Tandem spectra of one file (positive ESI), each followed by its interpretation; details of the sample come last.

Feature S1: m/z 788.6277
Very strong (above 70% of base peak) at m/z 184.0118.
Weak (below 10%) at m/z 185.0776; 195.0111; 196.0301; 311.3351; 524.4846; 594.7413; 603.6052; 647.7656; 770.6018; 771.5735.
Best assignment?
Ion formula probably C44H87NO8P+. This scan alone may not settle the call. Eluted at 4177 s.

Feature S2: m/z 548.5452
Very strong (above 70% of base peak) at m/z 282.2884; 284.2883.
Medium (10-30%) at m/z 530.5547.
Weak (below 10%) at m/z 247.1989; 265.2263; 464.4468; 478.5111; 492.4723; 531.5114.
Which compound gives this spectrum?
Ion formula probably C36H70NO2+. Some main peaks are unassigned, so the spectrum may be mixed. Eluted at 4179 s.

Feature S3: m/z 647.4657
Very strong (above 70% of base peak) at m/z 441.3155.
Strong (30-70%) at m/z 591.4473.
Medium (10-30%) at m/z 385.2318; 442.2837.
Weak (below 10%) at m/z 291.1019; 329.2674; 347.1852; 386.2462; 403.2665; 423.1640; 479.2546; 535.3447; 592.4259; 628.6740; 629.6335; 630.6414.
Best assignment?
Ion formula probably C42H64O3P+. This scan alone may not settle the call. Eluted at 4185 s.

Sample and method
Organism or sample type: Mus musculus
Mass spectrometer: LTQ Orbitrap Velos
Preparation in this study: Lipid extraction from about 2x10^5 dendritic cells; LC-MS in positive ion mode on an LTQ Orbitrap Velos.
Time: 12 h
Treatment: West Nile virus wild type (WNV-NY)
Method: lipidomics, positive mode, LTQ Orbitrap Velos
Material: dendritic cells
Data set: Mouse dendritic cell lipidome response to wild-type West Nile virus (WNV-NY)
